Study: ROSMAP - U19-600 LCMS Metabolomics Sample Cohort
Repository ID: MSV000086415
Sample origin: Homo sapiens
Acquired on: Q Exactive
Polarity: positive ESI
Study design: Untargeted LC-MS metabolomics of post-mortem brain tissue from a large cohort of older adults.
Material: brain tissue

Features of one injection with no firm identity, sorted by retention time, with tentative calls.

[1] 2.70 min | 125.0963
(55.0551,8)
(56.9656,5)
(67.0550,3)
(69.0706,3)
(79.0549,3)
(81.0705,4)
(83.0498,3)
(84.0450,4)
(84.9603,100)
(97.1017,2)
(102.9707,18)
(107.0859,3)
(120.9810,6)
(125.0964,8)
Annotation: C8H13O+; most likely C8H12O as [M+H]+. No structure assigned. Much of the strong signal is not assigned to this ion.

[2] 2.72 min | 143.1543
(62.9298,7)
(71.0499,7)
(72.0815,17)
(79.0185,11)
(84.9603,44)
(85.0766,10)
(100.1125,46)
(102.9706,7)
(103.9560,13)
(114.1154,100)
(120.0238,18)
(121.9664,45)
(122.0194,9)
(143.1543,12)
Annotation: C8H19N2+; most likely C8H18N2 as [M+H]+. No structure assigned.
Fragment ions: 143.1543: C8H19N2+ precursor; 100.1125: C6H14N+ (loss of C2H5N); 85.0766: C4H9N2+ (loss of C4H10); 72.0815: C4H10N+ (loss of C4H9N)

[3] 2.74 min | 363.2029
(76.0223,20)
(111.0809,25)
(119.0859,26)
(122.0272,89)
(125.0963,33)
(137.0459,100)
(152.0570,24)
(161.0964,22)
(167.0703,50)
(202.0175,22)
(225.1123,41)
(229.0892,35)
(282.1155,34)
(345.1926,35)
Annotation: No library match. No formula scored well. Neutral losses: H2O to 345.1926. By mass alone: 137.0459 C5H5N4O+, 125.0963 C8H13O+, 119.0859 C9H11+, 111.0809 C7H11O+.

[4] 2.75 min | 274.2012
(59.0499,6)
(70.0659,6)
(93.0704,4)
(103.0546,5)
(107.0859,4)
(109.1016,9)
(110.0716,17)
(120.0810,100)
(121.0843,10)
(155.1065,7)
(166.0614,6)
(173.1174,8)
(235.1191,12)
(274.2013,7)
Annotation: Tentative composition C14H28NO4+. This scan alone may not settle the call.
Fragment ions: 274.2013: C14H28NO4+ precursor; 173.1174: C9H17O3+; 155.1065: C9H15O2+; 120.0810: C8H10N+; 109.1016: C8H13+; 107.0859: C8H11+; 103.0546: C8H7+; 70.0659: C4H8N+; 59.0499: C3H7O+

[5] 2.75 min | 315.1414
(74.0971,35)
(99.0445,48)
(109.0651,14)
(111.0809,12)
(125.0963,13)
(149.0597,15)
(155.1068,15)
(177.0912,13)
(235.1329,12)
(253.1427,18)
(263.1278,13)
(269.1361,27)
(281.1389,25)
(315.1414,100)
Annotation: A weak lead: MG 10:1;O3, C13H24O7, [M+Na]+. This ion alone may not settle the call.
Fragment ions: 315.1414: C13H24NaO7+ precursor; 269.1361: C12H22NaO5+ (loss of CH2O2); 253.1427: C12H22NaO4+ (loss of CH2O3); 177.0912: C11H13O2+; 155.1068: C9H15O2+; 149.0597: C9H9O2+; 125.0963: C8H13O+; 111.0809: C7H11O+; 109.0651: C7H9O+; 99.0445: C5H7O2+

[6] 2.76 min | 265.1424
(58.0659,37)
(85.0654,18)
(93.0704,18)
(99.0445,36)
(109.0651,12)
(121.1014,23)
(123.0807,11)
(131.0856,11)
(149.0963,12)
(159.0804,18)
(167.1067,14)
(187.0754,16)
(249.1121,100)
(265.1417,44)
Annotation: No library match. No formula scored well. By mass alone: 159.0804 C11H11O+, 149.0963 C10H13O+, 131.0856 C10H11+, 123.0807 C8H11O+, 121.1014 C9H13+, 109.0651 C7H9O+, 99.0445 C5H7O2+, 93.0704 C7H9+, 85.0654 C5H9O+.

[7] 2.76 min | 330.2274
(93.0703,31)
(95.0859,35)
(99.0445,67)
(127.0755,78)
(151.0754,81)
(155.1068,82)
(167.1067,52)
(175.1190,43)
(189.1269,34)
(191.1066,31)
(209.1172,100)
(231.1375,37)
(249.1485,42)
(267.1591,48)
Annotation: Tentative composition C17H32NO5+.
Fragment ions: 267.1591: C15H23O4+ (loss of C2H9NO); 249.1485: C15H21O3+ (loss of C2H11NO2); 167.1067: C10H15O2+; 155.1068: C9H15O2+; 151.0754: C9H11O2+; 127.0755: C7H11O2+; 99.0445: C5H7O2+; 95.0859: C7H11+; 93.0703: C7H9+

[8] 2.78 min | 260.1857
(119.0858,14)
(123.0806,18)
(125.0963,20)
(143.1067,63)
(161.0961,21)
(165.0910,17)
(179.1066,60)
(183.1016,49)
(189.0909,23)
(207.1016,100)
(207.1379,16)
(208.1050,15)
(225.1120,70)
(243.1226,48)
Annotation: C13H26NO4+; most likely C13H22O4 as [M+NH4]+. No structure assigned.
Fragment ions: 207.1379: C13H19O2+ (loss of 2 H2O + NH3); 183.1016: C10H15O3+ (loss of C3H11NO); 179.1066: C11H15O2+ (loss of C2H11NO2); 165.0910: C10H13O2+ (loss of C3H13NO2); 161.0961: C11H13O+ (loss of C2H13NO3); 143.1067: C8H15O2+; 125.0963: C8H13O+; 123.0806: C8H11O+; 119.0858: C9H11+

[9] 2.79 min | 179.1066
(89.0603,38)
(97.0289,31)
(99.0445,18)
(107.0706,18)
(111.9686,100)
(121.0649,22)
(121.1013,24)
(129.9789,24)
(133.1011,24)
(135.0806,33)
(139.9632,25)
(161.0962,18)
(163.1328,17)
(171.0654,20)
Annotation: Ion formula C11H15O2+; adduct and structure open.
Fragment ions: 161.0962: C11H13O+ (loss of H2O); 135.0806: C9H11O+ (loss of C2H4O); 133.1011: C10H13+ (loss of CH2O2); 121.1013: C9H13+ (loss of C2H2O2); 121.0649: C8H9O+ (loss of C3H6O); 99.0445: C5H7O2+ (loss of C6H8); 97.0289: C5H5O2+ (loss of C6H10)

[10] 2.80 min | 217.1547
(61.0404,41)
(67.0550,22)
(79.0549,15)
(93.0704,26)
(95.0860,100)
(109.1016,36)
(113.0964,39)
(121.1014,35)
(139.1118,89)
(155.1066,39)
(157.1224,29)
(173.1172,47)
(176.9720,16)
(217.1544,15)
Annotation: C10H21N2O3+; most likely C10H20N2O3 as [M+H]+. No structure assigned. This scan alone may not settle the call.
Fragment ions: 217.1544: C10H21N2O3+ precursor; 173.1172: C9H17O3+ (loss of CH4N2); 157.1224: C9H17O2+ (loss of CH4N2O); 155.1066: C9H15O2+ (loss of CH6N2O); 139.1118: C9H15O+ (loss of CH6N2O2); 121.1014: C9H13+ (loss of CH8N2O3); 113.0964: C7H13O+; 109.1016: C8H13+; 95.0860: C7H11+; 93.0704: C7H9+; 79.0549: C6H7+; 67.0550: C5H7+

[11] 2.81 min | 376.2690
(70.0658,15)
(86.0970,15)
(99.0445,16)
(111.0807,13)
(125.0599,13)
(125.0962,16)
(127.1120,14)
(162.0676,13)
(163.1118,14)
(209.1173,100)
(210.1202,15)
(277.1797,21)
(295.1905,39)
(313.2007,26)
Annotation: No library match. Candidate ion formulas, none certain: C19H38NO6+ 0.45. By mass alone: 163.1118 C11H15O+, 127.1120 C8H15O+, 125.0962 C8H13O+, 125.0599 C7H9O2+, 111.0807 C7H11O+, 99.0445 C5H7O2+, 86.0970 C5H12N+.

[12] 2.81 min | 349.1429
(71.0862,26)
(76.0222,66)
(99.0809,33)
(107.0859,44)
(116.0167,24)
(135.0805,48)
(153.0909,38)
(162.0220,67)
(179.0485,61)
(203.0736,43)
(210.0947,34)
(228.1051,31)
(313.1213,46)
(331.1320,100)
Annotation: C14H25N2O6S+; most likely C14H24N2O6S as [M+H]+. No structure assigned. Class: Carboxylic acids and derivatives.
Fragment ions: 228.1051: C11H18NO2S+; 210.0947: C11H16NOS+; 203.0736: C9H15O3S+; 179.0485: C5H11N2O3S+; 162.0220: C5H8NO3S+; 153.0909: C9H13O2+; 135.0805: C9H11O+; 116.0167: C4H6NOS+; 107.0859: C8H11+; 99.0809: C6H11O+; 76.0222: C2H6NS+; 71.0862: C5H11+
Candidates for C14H24N2O6S [M+H]+, with the chance of each: CCCCCC(=O)C(CC(=O)O)SCC(N)C(=O)NCC(=O)O (in silico) 0.10; something else 0.90

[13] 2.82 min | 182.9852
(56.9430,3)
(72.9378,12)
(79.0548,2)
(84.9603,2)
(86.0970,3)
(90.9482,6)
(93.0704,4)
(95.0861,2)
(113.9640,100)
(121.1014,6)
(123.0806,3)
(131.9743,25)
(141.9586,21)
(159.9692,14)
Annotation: Likely inorganic or metal-containing ion.

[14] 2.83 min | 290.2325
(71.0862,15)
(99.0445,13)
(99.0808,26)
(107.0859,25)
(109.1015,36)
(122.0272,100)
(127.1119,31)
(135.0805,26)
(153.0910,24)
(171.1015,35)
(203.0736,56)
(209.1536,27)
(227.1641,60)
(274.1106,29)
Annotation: C15H32NO4+; most likely C15H28O4 as [M+NH4]+. No structure assigned.
Fragment ions: 227.1641: C13H23O3+ (loss of C2H9NO); 209.1536: C13H21O2+ (loss of C2H11NO2); 153.0910: C9H13O2+; 135.0805: C9H11O+; 127.1119: C8H15O+; 109.1015: C8H13+; 107.0859: C8H11+; 99.0808: C6H11O+; 99.0445: C5H7O2+; 71.0862: C5H11+

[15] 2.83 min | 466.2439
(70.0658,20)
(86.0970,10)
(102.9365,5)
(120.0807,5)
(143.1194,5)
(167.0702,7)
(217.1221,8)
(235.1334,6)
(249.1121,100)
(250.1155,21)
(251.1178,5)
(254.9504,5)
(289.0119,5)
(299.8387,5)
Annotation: Tentative composition C24H36NO8+. This scan alone may not settle the call.
Fragment ions: 249.1121: C14H17O4+; 235.1334: C14H19O3+; 217.1221: C14H17O2+; 167.0702: C9H11O3+

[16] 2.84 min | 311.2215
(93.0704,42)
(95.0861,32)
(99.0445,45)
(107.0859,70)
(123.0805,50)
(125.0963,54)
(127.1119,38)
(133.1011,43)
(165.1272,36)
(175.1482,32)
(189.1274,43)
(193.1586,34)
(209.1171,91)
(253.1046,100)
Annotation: Ion formula C18H31O4+; adduct and structure open.
Fragment ions: 209.1171: C12H17O3+; 193.1586: C13H21O+; 175.1482: C13H19+; 165.1272: C11H17O+; 133.1011: C10H13+; 127.1119: C8H15O+; 125.0963: C8H13O+; 123.0805: C8H11O+; 107.0859: C8H11+; 99.0445: C5H7O2+; 95.0861: C7H11+; 93.0704: C7H9+

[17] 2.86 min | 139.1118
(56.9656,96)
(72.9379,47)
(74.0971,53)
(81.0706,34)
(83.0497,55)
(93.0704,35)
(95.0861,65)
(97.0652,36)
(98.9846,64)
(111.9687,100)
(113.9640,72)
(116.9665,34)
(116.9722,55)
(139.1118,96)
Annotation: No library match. No formula scored well. Neutral losses: C3H6 to 97.0652, C2H6O to 93.0704, C4H8 to 83.0497. By mass alone: 97.0652 C6H9O+, 95.0861 C7H11+, 93.0704 C7H9+, 83.0497 C5H7O+.

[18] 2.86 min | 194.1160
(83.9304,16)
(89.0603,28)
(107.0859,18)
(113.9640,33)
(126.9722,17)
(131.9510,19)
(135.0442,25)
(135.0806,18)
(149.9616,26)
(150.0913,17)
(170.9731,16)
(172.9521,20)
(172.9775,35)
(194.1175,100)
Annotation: Likely inorganic or metal-containing ion.

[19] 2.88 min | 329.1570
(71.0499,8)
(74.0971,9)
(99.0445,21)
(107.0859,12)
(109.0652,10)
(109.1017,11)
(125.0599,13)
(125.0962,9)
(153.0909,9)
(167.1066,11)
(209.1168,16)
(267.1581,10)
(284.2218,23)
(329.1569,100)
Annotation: Tentative composition C14H26NaO7+. The call may need more than this one scan.
Fragment ions: 329.1569: C14H26NaO7+ precursor; 267.1581: C13H24NaO4+ (loss of CH2O3); 209.1168: C12H17O3+; 167.1066: C10H15O2+; 153.0909: C9H13O2+; 125.0962: C8H13O+; 125.0599: C7H9O2+; 109.1017: C8H13+; 109.0652: C7H9O+; 107.0859: C8H11+; 99.0445: C5H7O2+; 71.0499: C4H7O+

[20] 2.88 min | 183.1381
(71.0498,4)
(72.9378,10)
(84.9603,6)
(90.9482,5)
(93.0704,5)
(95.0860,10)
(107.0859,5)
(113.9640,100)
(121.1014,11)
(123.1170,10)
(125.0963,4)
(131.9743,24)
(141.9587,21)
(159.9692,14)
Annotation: C11H19O2+; most likely C11H18O2 as [M+H]+. No structure assigned. Much of the strong signal is not assigned to this ion.

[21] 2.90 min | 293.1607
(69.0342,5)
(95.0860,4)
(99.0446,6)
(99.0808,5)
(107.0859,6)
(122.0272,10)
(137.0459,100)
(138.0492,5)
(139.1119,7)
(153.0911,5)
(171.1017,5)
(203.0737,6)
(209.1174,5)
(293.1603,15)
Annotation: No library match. Candidate ion formulas, none certain: C14H21N4O3+ 0.33; C14H29O2S2+ 0.10. By mass alone: 139.1119 C9H15O+, 137.0459 C5H5N4O+, 99.0446 C5H7O2+.

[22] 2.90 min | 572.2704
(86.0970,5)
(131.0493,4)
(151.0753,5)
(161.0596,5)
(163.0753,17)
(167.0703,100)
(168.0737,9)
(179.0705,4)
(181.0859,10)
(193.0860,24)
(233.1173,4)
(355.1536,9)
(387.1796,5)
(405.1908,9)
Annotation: [M+NH4]+ of C27H38O12; a weak lead is Ssioriside, COc1cc(CC(CO)C(COC2OCC(O)C(O)C2O)Cc2cc(OC)c(O)c(OC)c2)cc(OC)c1O or something close to it. Class: Lignan glycosides.
Fragment ions: 405.1908: C22H29O7+; 233.1173: C14H17O3+; 193.0860: C11H13O3+; 181.0859: C10H13O3+; 167.0703: C9H11O3+; 163.0753: C10H11O2+; 161.0596: C10H9O2+; 151.0753: C9H11O2+; 131.0493: C9H7O+
Candidates for C27H38O12 [M+NH4]+, with the chance of each: Ssioriside, COc1cc(CC(CO)C(COC2OCC(O)C(O)C2O)Cc2cc(OC)c(O)c(OC)c2)cc(OC)c1O 0.69; something else 0.31

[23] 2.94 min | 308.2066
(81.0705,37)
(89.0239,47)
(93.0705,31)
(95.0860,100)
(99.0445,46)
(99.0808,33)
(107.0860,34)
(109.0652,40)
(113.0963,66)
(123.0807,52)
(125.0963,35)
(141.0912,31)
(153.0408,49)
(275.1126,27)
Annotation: C14H30NO6+; most likely C14H26O6 as [M+NH4]+. No structure assigned.
Fragment ions: 141.0912: C8H13O2+; 125.0963: C8H13O+; 123.0807: C8H11O+; 113.0963: C7H13O+; 109.0652: C7H9O+; 107.0860: C8H11+; 99.0808: C6H11O+; 99.0445: C5H7O2+; 95.0860: C7H11+; 93.0705: C7H9+; 89.0239: C3H5O3+; 81.0705: C6H9+

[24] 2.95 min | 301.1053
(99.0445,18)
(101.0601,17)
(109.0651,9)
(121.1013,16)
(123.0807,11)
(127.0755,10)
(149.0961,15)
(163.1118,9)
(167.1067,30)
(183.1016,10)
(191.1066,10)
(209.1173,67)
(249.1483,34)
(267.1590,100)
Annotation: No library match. No formula scored well. By mass alone: 163.1118 C11H15O+, 149.0961 C10H13O+, 127.0755 C7H11O2+, 123.0807 C8H11O+, 121.1013 C9H13+, 109.0651 C7H9O+, 101.0601 C5H9O2+, 99.0445 C5H7O2+.

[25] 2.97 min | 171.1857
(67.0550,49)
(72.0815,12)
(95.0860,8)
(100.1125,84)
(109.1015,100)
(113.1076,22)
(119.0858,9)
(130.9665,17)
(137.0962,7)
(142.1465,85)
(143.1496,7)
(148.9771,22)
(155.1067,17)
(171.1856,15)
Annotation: C10H23N2+; most likely C10H22N2 as [M+H]+. No structure assigned.
Fragment ions: 171.1856: C10H23N2+ precursor; 113.1076: C6H13N2+ (loss of C4H10); 100.1125: C6H14N+ (loss of C4H9N); 72.0815: C4H10N+ (loss of C6H13N); 67.0550: C5H7+

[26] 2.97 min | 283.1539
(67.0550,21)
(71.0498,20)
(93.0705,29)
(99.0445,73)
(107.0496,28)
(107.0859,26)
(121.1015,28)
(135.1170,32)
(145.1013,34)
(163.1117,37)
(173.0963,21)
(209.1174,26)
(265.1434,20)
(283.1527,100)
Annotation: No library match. No formula scored well. Neutral losses: H2O to 265.1434, C6H10O5 to 121.1015. By mass alone: 145.1013 C11H13+, 135.1170 C10H15+, 121.1015 C9H13+, 107.0859 C8H11+, 107.0496 C7H7O+, 99.0445 C5H7O2+, 93.0705 C7H9+.

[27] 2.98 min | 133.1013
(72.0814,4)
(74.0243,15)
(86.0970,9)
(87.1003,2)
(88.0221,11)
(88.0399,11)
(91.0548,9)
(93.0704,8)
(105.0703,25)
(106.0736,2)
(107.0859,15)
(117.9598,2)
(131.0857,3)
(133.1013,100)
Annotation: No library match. No formula scored well. Neutral losses: C2H4 to 105.0703, C3H6 to 91.0548. By mass alone: 131.0857 C10H11+, 107.0859 C8H11+, 105.0703 C8H9+, 93.0704 C7H9+, 91.0548 C7H7+.

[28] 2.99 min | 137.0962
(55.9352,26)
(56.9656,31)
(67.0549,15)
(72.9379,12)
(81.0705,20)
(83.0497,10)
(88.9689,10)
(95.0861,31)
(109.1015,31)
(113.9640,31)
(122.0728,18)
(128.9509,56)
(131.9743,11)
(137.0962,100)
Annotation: C9H13O+; most likely C9H12O as [M+H]+. No structure assigned.

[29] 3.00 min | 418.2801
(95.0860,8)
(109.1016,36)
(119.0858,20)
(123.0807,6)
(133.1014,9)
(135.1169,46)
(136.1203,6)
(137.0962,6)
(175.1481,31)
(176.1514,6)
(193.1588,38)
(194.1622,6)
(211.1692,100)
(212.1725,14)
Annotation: C21H40NO7+; most likely C21H36O7 as [M+NH4]+. No structure assigned.
Fragment ions: 211.1692: C13H23O2+; 193.1588: C13H21O+; 175.1481: C13H19+; 137.0962: C9H13O+; 135.1169: C10H15+; 133.1014: C10H13+; 123.0807: C8H11O+; 119.0858: C9H11+; 109.1016: C8H13+; 95.0860: C7H11+
